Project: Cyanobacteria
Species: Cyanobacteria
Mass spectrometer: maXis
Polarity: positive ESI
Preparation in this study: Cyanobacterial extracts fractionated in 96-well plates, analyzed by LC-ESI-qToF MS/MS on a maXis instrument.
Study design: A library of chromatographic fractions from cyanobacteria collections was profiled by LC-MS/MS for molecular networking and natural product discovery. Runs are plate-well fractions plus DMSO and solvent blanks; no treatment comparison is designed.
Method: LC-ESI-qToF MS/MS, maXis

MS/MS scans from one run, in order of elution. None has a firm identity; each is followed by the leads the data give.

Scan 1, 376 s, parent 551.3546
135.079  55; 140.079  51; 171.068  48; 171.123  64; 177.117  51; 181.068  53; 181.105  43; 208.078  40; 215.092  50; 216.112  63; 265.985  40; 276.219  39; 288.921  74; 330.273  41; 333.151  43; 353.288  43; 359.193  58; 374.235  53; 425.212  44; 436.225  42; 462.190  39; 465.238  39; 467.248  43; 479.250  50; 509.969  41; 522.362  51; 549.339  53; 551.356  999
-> Ion formula probably C29H52NaO8+. Another ion of the same compound would help confirm this.

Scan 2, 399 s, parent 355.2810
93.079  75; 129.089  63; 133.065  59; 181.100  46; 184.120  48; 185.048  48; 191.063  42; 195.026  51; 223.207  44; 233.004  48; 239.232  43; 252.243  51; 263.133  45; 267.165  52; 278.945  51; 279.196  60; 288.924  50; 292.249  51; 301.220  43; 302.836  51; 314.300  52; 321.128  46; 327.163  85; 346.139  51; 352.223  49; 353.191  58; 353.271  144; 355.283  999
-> Ion formula probably C19H40NaO4+. Another ion of the same compound would help confirm this.

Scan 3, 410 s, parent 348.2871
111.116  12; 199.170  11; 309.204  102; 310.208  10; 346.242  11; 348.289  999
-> Ion formula probably C20H39NNaO2+. Another ion of the same compound would help confirm this.

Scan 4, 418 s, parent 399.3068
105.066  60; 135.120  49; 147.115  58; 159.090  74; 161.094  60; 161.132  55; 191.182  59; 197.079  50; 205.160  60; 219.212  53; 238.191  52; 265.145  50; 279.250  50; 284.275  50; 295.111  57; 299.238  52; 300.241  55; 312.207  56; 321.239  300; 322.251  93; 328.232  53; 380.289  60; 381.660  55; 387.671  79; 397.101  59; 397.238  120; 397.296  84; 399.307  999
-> Ion formula probably C21H44NaO5+. Another ion of the same compound would help confirm this.

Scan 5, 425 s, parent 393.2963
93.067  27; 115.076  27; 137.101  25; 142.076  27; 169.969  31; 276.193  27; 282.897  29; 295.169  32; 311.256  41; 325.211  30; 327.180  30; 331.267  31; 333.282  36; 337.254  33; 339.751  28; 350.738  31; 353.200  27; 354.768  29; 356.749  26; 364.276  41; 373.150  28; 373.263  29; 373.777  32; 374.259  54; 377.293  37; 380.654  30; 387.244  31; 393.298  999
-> Ion formula probably C22H42NaO4+. A better scan would help confirm this.

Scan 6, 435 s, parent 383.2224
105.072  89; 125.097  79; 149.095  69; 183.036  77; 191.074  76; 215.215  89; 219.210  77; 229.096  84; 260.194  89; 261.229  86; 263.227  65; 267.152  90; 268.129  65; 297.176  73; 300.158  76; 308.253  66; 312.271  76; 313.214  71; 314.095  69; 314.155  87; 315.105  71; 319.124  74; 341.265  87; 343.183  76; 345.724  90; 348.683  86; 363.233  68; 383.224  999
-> Ion formula probably C22H32NaO4+. Another ion of the same compound would help confirm this.

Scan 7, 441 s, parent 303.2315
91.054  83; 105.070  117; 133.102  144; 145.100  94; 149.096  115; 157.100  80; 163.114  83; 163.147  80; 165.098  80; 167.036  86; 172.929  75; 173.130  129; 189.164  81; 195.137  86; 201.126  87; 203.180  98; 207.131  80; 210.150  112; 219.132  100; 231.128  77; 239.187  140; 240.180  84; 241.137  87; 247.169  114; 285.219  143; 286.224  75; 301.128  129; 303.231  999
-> Ion formula probably C20H31O2+.

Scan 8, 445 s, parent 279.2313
89.116  47; 93.075  69; 95.085  145 C7H11+; 97.064  49 C6H9O+; 109.066  52 C7H9O+; 109.101  164 C8H13+; 119.086  60 C9H11+; 123.117  109 C9H15+; 130.126  49; 137.131  117 C10H17+; 147.119  56; 149.096  51 C10H13O+; 149.134  137 C11H17+; 151.149  119 C11H19+; 159.112  70; 161.132  139 C12H17+; 165.129  72 C11H17O+; 167.106  53 C10H15O2+; 173.131  86; 179.157  58; 191.143  74 C13H19O+; 195.140  115 C12H19O2+; 201.160  78; 203.075  53; 223.168  195 C14H23O2+; 261.219  165 C18H29O+; 262.231  90; 279.231  999 C18H31O2+ (precursor)
-> A weak lead: FA 18:3, C18H30O2, [M+H]+. Estimated probability 0.63.

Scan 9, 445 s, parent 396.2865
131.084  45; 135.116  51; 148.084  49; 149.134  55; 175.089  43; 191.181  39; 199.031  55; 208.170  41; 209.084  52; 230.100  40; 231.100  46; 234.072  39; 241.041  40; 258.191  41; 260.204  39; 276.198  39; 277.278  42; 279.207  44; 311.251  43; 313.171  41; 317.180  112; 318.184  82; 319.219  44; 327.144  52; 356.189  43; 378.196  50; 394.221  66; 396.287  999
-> Ion formula probably C24H39NNaO2+. Another ion of the same compound would help confirm this.

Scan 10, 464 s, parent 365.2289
194.123  23; 199.169  31 C12H23O2+; 209.184  26; 213.045  29; 233.190  26; 239.080  26; 241.159  29 C17H21O+; 261.177  43; 261.208  37 C14H29O4+; 273.062  25; 279.192  93; 280.203  23; 283.125  24; 286.296  27; 287.306  23; 289.266  27; 299.199  66; 303.145  36; 321.119  27; 321.203  271; 321.721  36; 322.206  41; 323.218  31 C17H32NaO4+; 336.867  26; 343.728  32; 350.268  24; 362.239  26; 365.230  999 C19H34NaO5+ (precursor)
-> Ion formula probably C19H34NaO5+. A better scan would help confirm this. Estimated probability 0.69.

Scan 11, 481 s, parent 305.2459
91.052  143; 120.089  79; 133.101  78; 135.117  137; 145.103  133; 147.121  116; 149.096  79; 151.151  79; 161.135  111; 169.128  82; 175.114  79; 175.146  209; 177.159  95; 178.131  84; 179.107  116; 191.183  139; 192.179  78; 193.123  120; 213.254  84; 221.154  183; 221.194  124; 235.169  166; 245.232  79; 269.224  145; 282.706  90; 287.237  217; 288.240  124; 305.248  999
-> Ion formula C20H33O2+; adduct and structure open.

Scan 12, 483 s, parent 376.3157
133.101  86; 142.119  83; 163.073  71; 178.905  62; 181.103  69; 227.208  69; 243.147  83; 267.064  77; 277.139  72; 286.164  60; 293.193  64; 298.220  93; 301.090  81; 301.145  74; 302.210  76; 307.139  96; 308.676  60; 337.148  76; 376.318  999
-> Ion formula probably C22H43NNaO2+. Another ion of the same compound would help confirm this.

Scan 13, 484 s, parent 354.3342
95.084  94 C7H11+; 121.061  67; 128.958  70; 149.093  64; 149.136  82; 151.154  62; 158.962  62; 170.148  60; 179.142  70 C12H19O+; 182.154  65 C11H20NO+; 184.170  75 C11H22NO+; 206.010  62; 214.935  69; 220.934  96; 226.956  85; 255.089  77; 287.195  102; 288.194  55; 291.899  70; 292.236  96; 295.285  90; 305.193  59; 322.255  74; 322.310  999 C21H40NO+; 323.310  144; 324.317  69; 354.335  179 C22H44NO2+ (precursor)
-> Ion formula probably C22H44NO2+. A better scan would help confirm this. Estimated probability 0.57.

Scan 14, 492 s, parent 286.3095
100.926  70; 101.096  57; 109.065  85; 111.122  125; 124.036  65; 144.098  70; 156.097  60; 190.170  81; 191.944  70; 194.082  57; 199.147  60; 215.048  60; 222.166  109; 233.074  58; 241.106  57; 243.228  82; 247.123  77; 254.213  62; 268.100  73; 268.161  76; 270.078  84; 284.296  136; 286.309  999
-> Ion formula probably C18H40NO+. A better scan would help confirm this.

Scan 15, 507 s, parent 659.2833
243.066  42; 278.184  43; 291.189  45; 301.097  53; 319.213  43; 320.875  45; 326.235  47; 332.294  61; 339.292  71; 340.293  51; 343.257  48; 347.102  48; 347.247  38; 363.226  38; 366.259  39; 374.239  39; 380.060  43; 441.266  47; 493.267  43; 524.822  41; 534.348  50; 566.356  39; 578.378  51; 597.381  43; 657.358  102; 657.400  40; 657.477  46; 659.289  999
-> Ion formula probably C33H50NaO8P2+. Another ion of the same compound would help confirm this.

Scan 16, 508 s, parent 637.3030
147.119  69; 148.118  65; 151.019  38; 163.017  48; 239.046  87; 240.046  35; 295.107  56; 307.229  38; 337.025  536; 338.029  74; 393.084  339 C15H23O8P2+; 394.094  96; 409.206  37 C22H35O3P2+; 469.116  69 C21H27O8P2+; 470.127  35; 475.214  45 C26H37O4P2+; 525.177  190 C25H35O8P2+; 526.183  100; 527.181  44; 551.272  36; 561.247  61 C30H43O6P2+; 562.254  37; 581.241  309 C29H43O8P2+; 582.241  78; 621.269  44 C32H47O8P2+; 622.270  36; 635.411  36; 637.304  999 C33H51O8P2+ (precursor)
-> Likely formula C33H50O8P2 ([M+H]+, ion C33H51O8P2+). Estimated probability 0.75.
Ranked candidates for C33H50O8P2 [M+H]+: CC(C)(C)c1ccc(OP2(=O)OCC3(CO2)COP(=O)(Oc2ccc(C(C)(C)C)cc2C(C)(C)C)OC3)c(C(C)(C)C)c1: 48% | not listed: 52%

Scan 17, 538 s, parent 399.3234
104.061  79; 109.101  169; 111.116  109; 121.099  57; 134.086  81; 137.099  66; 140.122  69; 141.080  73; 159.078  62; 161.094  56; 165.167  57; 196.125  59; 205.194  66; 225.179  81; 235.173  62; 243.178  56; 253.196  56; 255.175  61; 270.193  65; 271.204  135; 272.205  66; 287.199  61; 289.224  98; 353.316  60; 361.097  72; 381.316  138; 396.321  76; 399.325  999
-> Ion formula probably C27H43O2+.

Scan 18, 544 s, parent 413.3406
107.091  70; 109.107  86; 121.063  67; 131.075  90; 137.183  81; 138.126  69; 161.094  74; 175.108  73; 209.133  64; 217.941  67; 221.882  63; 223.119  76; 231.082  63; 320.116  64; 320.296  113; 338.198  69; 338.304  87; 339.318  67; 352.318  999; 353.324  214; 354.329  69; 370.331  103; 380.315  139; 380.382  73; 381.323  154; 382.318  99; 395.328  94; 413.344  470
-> Ion formula probably C28H45O2+. A better scan would help confirm this. Much of the strong signal is not assigned to this ion.

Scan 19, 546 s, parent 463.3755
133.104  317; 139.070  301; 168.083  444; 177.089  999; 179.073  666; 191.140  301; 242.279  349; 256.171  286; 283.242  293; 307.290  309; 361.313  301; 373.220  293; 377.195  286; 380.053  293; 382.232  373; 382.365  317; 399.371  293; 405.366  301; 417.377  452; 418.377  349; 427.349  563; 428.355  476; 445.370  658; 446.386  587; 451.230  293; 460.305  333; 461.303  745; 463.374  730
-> Ion formula probably C29H51O4+. A better scan would help confirm this. Much of the strong signal is not assigned to this ion.
